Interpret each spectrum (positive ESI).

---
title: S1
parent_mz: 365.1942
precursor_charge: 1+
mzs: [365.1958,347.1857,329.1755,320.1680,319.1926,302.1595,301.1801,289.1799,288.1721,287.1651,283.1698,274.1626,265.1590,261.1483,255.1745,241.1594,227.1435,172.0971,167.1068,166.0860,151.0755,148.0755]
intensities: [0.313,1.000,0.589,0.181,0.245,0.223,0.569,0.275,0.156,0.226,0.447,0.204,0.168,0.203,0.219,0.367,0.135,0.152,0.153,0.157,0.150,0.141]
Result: Small ions: 172.0971 C8H14NO3+. No confident formula. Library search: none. Eluted at 2.9 min.

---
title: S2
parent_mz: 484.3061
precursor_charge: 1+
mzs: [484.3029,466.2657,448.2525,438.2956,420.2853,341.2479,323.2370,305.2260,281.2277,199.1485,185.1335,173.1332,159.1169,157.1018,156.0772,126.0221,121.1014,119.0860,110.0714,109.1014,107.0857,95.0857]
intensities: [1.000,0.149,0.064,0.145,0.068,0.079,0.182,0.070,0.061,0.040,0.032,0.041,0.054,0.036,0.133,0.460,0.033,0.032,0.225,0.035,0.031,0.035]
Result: Precursor loses C8H13NO5 to 281.2277. Small ions: 173.1332 C13H17+, 159.1169 C12H15+, 157.1018 C12H13+, 156.0772 C6H10N3O2+, 121.1014 C9H13+, 119.0860 C9H11+, 110.0714 C5H8N3+, 109.1014 C8H13+, 107.0857 C8H11+, 95.0857 C7H11+. No confident formula. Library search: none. Eluted at 2.5 min.

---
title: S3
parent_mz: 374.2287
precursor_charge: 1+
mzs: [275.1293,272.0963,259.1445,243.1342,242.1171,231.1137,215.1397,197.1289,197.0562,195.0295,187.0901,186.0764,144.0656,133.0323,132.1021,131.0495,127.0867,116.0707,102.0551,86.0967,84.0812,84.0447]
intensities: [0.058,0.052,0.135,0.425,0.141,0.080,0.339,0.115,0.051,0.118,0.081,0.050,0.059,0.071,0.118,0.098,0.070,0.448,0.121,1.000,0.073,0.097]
label: [null,null,"C15H19N2O2+","C11H19N2O4+","C15H16NO2+",null,"C10H19N2O3+","C10H17N2O2+","C8H9N2O4+","C9H7O5+",null,"C8H12NO4+","C6H10NO3+",null,"C6H14NO2+","C9H7O+","C6H11N2O+","C5H10NO2+","C4H8NO2+","C5H12N+","C5H10N+","C4H6NO+"]
Result: Likely formula C17H31N3O6 ([M+H]+, ion C17H32N3O6+). Eluted at 2.2 min.
Chance of each structure for C17H31N3O6 [M+H]+: Leu-Glu-Ile, CCC(C)C(NC(=O)C(CCC(=O)O)NC(=O)C(N)CC(C)C)C(=O)O 0.10; Ile-Glu-Ile, CCC(C)C(N)C(=O)NC(CCC(=O)O)C(=O)NC(C(=O)O)C(C)CC 0.10; Ile-Glu-Leu, CCC(C)C(N)C(=O)NC(CCC(=O)O)C(=O)NC(CC(C)C)C(=O)O 0.08; Leu-Glu-Leu, CC(C)CC(N)C(=O)NC(CCC(=O)O)C(=O)NC(CC(C)C)C(=O)O 0.07; Glu-Ile-Leu, CCC(C)C(NC(=O)C(N)CCC(=O)O)C(=O)NC(CC(C)C)C(=O)O 0.07; not listed 0.58

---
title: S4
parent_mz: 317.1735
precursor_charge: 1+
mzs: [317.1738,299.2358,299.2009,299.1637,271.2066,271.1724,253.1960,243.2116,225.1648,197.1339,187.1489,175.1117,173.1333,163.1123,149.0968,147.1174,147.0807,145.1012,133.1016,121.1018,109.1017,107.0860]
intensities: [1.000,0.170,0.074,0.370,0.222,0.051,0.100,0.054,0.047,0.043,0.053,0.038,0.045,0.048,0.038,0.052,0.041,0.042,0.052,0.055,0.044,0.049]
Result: Precursor loses H2O to 299.1637. Small ions: 173.1333 C13H17+, 163.1123 C11H15O+, 149.0968 C10H13O+, 147.1174 C11H15+, 145.1012 C11H13+, 133.1016 C10H13+, 121.1018 C9H13+, 109.1017 C8H13+, 107.0860 C8H11+. No confident formula. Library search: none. Eluted at 3.3 min.

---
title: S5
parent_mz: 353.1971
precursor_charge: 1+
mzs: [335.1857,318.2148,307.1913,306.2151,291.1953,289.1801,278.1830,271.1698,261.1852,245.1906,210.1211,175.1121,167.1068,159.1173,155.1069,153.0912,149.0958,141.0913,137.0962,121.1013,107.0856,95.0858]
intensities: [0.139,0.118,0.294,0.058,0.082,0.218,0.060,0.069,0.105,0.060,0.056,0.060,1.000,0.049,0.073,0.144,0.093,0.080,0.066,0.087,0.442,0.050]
label: ["C19H27O5+ (loss of H2O)",null,"C18H27O4+ (loss of CH2O2)",null,"C18H27O3+ (loss of CH2O3)","C18H25O3+ (loss of CH2O2 + H2O)",null,"C18H23O2+ (loss of CH6O4)","C17H25O2+ (loss of C2H4O4)","C17H25O+",null,"C12H15O+","C10H15O2+","C12H15+","C9H15O2+","C9H13O2+","C10H13O+","C8H13O2+","C9H13O+","C9H13+","C8H11+","C7H11+"]
Result: Likely formula C19H28O6 ([M+H]+, ion C19H29O6+). Eluted at 3.0 min.

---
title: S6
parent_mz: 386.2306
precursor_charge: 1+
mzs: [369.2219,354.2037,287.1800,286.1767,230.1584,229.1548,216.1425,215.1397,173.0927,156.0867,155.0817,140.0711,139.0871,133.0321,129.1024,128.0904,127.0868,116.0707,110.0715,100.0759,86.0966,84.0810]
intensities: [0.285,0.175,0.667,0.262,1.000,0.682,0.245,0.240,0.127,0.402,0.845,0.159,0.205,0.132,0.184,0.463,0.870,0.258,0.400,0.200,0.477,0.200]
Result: Precursor loses CH4O to 354.2037. Small ions: 173.0927 C7H13N2O3+, 155.0817 C7H11N2O2+, 140.0711 C7H10NO2+, 139.0871 C7H11N2O+, 129.1024 C6H13N2O+, 127.0868 C6H11N2O+, 116.0707 C5H10NO2+, 110.0715 C5H8N3+, 100.0759 C5H10NO+, 86.0966 C5H12N+, 84.0810 C5H10N+. No confident formula. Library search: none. Eluted at 2.1 min.

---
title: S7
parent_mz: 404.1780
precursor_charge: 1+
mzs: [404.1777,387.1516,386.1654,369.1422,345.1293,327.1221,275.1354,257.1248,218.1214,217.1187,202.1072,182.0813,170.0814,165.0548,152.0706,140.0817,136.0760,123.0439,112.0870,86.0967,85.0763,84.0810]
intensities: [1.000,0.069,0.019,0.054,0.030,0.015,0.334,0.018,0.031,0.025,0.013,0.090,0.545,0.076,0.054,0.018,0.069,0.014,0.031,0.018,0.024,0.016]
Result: Precursor loses NH3 to 387.1516, C5H7NO3 to 275.1354. Formula candidates: C15H26N5O8+ 0.79. If right, neutral C15H25N5O8, [M+H]+. Assuming C15H26N5O8+: peaks explained: 387.1516 C15H23N4O8+, 369.1422 C15H21N4O7+, 345.1293 C14H21N2O8+, 275.1354 C10H19N4O5+, 217.1187 C9H17N2O4+, 182.0813 C9H12NO3+, 170.0814 C8H12NO3+, 165.0548 C9H9O3+, 152.0706 C8H10NO2+, 136.0760 C8H10NO+, 112.0870 C5H10N3+, 85.0763 C4H9N2+. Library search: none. Eluted at 0.6 min.

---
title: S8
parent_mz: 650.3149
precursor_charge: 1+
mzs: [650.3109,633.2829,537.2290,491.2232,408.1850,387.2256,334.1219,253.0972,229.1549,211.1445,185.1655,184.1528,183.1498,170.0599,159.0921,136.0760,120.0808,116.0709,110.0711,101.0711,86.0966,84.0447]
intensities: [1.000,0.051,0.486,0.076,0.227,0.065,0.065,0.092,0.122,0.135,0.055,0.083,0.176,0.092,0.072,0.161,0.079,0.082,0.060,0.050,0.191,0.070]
label: ["C27H45N7NaO10+ (precursor)",null,null,"C20H32N6NaO7+",null,null,null,"C15H13N2O2+","C11H21N2O3+","C11H19N2O2+","C10H21N2O+",null,"C10H19N2O+","C11H8NO+","C10H11N2+","C8H10NO+","C8H10N+","C5H10NO2+","C5H8N3+","C4H9N2O+","C5H12N+","C4H6NO+"]
Result: Likely formula C27H45N7O10 ([M+Na]+, ion C27H45N7NaO10+). A better scan would help confirm this. Eluted at 2.1 min.

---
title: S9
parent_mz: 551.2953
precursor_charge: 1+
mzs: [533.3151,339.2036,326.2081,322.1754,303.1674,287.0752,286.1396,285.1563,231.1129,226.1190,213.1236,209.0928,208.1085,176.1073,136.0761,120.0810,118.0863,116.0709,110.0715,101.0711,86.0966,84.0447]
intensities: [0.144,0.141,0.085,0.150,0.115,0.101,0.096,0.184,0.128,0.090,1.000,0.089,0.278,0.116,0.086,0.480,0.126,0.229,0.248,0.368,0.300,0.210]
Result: Small ions: 136.0761 C8H10NO+, 120.0810 C8H10N+, 118.0863 C5H12NO2+, 116.0709 C5H10NO2+, 110.0715 C5H8N3+, 101.0711 C4H9N2O+, 86.0966 C5H12N+, 84.0447 C4H6NO+. No confident formula. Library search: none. Eluted at 2.0 min.

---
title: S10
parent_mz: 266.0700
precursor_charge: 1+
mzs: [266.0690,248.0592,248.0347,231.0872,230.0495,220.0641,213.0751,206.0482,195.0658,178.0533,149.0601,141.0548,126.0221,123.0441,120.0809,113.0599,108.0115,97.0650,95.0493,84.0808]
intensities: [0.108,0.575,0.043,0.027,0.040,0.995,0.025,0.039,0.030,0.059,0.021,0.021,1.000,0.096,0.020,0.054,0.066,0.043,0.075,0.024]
label: ["C9H16NO6S+ (precursor)","C9H14NO5S+ (loss of H2O)",null,null,null,"C8H14NO4S+ (loss of CH2O2)",null,null,null,"C6H12NO3S+ (loss of C3H4O3)",null,null,"C2H8NO3S+","C7H7O2+",null,"C6H9O2+","C2H6NO2S+","C6H9O+","C6H7O+",null]
Result: Likely formula C9H15NO6S ([M+H]+, ion C9H16NO6S+). Eluted at 0.8 min.
Chance of each structure for C9H15NO6S [M+H]+: O=C(O)CC=CCCC(=O)NCCS(=O)(=O)O (in silico) 0.10; not listed 0.90

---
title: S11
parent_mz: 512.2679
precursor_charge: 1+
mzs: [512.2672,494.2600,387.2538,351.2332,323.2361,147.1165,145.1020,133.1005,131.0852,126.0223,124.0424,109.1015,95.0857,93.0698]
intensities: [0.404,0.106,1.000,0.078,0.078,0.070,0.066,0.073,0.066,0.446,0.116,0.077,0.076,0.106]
label: ["C26H42NO7S+ (precursor)",null,"C24H35O4+","C24H31O2+","C23H31O+","C11H15+","C11H13+","C10H13+","C10H11+","C2H8NO3S+","C3H10NO2S+","C8H13+","C7H11+","C7H9+"]
Result: Ion formula C26H42NO7S+; adduct and structure open. A better scan would help confirm this. Eluted at 3.2 min.

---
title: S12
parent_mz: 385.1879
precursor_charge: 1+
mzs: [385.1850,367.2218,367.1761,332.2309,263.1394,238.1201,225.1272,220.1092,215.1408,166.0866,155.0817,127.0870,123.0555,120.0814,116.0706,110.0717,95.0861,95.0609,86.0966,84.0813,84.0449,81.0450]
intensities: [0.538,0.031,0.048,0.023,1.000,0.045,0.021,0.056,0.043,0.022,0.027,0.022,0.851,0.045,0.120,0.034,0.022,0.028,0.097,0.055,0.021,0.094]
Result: Formula candidates: C20H25N4O4+ 0.66. If right, neutral C20H24N4O4, [M+H]+. Assuming C20H25N4O4+: peaks explained: 367.1761 C20H23N4O3+, 263.1394 C14H19N2O3+, 220.1092 C11H14N3O2+, 123.0555 C6H7N2O+, 120.0814 C8H10N+, 116.0706 C5H10NO2+, 86.0966 C5H12N+, 84.0813 C5H10N+, 81.0450 C4H5N2+. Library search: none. Eluted at 2.2 min.

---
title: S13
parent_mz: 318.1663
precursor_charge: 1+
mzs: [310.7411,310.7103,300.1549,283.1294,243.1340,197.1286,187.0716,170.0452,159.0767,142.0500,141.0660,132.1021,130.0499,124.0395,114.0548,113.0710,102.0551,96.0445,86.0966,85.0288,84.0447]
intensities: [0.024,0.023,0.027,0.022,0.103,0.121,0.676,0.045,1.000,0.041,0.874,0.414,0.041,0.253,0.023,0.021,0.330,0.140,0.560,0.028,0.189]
label: [null,null,null,null,"C11H19N2O4+ (loss of C2H5NO2)","C10H17N2O2+","C7H11N2O4+","C7H8NO4+","C6H11N2O3+","C6H8NO3+","C6H9N2O2+","C6H14NO2+","C5H8NO3+","C6H6NO2+",null,null,"C4H8NO2+","C5H6NO+","C5H12N+",null,"C4H6NO+"]
Result: [M+H]+ of C13H23N3O6; a weak lead is Gly-Glu-Leu, CC(C)CC(NC(=O)C(CCC(=O)O)NC(=O)CN)C(=O)O or something close to it. Eluted at 1.3 min.
Chance of each structure for C13H23N3O6 [M+H]+: Gly-Glu-Leu, CC(C)CC(NC(=O)C(CCC(=O)O)NC(=O)CN)C(=O)O 0.33; Gly-Glu-Ile, CCC(C)C(NC(=O)C(CCC(=O)O)NC(=O)CN)C(=O)O 0.09; not listed 0.58

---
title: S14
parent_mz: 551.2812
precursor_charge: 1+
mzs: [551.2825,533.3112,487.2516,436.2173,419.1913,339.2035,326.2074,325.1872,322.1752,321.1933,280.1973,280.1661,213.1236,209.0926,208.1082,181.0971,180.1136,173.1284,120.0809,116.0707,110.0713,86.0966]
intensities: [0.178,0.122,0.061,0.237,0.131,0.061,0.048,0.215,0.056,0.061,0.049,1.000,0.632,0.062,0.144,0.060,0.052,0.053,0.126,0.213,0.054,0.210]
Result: Small ions: 120.0809 C8H10N+, 116.0707 C5H10NO2+, 110.0713 C5H8N3+, 86.0966 C5H12N+. No confident formula. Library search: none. Eluted at 2.1 min.

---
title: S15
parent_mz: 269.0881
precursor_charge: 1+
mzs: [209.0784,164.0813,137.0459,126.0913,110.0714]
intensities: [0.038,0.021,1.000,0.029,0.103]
label: [null,null,"C5H5N4O+",null,"C5H8N3+"]
Result: Likely Inosine, O=c1nc[nH]c2c1ncn2C1OC(CO)C(O)C1O (C10H12N4O5, [M+H]+). Likely class: Purine nucleosides. Eluted at 0.7 min.
Chance of each structure for C10H12N4O5 [M+H]+: Inosine, O=c1nc[nH]c2c1ncn2C1OC(CO)C(O)C1O 0.86; not listed 0.14

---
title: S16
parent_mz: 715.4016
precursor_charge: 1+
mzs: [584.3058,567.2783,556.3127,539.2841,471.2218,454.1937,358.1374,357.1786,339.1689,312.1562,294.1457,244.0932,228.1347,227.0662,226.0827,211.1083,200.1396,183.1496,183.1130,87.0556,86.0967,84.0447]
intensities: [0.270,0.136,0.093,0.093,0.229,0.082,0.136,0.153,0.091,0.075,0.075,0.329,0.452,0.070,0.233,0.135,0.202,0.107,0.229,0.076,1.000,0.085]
label: [null,null,null,null,null,"C19H28N5O8+",null,null,"C16H19N8O+",null,null,"C9H14N3O5+","C10H18N3O3+","C9H11N2O5+","C9H12N3O4+","C10H15N2O3+","C9H18N3O2+","C10H19N2O+","C9H15N2O2+","C3H7N2O+","C5H12N+","C4H6NO+"]
Result: Tentative composition C31H55N8O11+. Eluted at 2.3 min.

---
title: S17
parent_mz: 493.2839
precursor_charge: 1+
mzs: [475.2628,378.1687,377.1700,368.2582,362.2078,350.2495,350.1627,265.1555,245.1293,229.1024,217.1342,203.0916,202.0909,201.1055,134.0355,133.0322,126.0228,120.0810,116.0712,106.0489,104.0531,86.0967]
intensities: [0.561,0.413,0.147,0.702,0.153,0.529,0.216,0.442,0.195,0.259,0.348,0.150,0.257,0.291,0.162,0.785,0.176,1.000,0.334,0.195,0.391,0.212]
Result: Small ions: 120.0810 C8H10N+, 116.0712 C5H10NO2+, 86.0967 C5H12N+. No confident formula. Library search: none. Eluted at 2.5 min.

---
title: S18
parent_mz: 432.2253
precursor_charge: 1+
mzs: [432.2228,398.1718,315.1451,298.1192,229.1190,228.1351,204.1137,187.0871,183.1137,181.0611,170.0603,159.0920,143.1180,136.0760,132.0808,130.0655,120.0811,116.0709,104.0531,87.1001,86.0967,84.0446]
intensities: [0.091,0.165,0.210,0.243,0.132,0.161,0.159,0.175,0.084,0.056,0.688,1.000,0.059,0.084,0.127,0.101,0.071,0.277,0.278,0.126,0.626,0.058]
label: ["C21H30N5O5+ (precursor)",null,"C16H19N4O3+","C16H16N3O3+","C10H17N2O4+","C10H18N3O3+","C11H14N3O+","C11H11N2O+","C9H15N2O2+","C8H9N2O3+","C11H8NO+","C10H11N2+","C7H15N2O+","C8H10NO+","C9H10N+","C9H8N+","C8H10N+","C5H10NO2+",null,null,"C5H12N+","C4H6NO+"]
Result: Tentative composition C21H30N5O5+. Eluted at 2.2 min.

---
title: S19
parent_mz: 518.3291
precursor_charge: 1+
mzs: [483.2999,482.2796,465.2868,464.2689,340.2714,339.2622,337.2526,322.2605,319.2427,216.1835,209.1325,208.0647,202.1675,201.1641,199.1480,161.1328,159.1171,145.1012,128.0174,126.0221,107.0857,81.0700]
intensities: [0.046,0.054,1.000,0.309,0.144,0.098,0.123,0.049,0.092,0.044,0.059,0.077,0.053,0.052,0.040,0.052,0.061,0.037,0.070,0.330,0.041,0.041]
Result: Small ions: 161.1328 C12H17+, 159.1171 C12H15+. No confident formula. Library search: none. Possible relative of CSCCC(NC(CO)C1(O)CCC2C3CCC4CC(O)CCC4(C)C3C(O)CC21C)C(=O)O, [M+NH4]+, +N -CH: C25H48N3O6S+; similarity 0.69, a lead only. Eluted at 3.4 min.

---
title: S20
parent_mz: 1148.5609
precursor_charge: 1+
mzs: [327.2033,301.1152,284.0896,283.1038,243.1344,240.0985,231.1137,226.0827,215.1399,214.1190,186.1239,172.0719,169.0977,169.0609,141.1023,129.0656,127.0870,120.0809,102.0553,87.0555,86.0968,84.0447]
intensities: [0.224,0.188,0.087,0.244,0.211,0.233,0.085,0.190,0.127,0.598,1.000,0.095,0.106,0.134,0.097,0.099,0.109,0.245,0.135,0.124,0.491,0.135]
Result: Small ions: 172.0719 C6H10N3O3+, 169.0977 C8H13N2O2+, 169.0609 C7H9N2O3+, 141.1023 C7H13N2O+, 129.0656 C5H9N2O2+, 127.0870 C6H11N2O+, 120.0809 C8H10N+, 102.0553 C4H8NO2+, 87.0555 C3H7N2O+, 86.0968 C5H12N+, 84.0447 C4H6NO+. No confident formula. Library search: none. Eluted at 2.3 min.

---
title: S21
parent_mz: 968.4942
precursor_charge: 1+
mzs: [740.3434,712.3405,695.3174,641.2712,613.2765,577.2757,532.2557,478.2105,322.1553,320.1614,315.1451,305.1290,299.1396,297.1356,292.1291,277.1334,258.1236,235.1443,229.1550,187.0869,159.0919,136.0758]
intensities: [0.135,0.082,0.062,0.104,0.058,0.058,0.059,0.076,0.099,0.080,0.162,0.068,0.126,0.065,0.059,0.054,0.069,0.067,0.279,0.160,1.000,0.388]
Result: Small ions: 159.0919 C10H11N2+, 136.0758 C8H10NO+. No confident formula. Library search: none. Eluted at 2.9 min.

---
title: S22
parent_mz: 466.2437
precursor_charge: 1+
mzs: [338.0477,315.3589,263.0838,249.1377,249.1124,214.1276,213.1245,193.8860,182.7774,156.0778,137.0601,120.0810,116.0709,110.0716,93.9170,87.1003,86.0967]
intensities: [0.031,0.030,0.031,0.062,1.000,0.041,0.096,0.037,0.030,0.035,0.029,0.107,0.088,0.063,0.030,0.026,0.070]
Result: Small ions: 120.0810 C8H10N+, 116.0709 C5H10NO2+, 110.0716 C5H8N3+, 86.0967 C5H12N+. No confident formula. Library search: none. Eluted at 2.4 min.

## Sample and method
Organism: Mus musculus
Acquired on: Q Exactive
Material: feces
Project: IHCair BSH mouse fecal QE
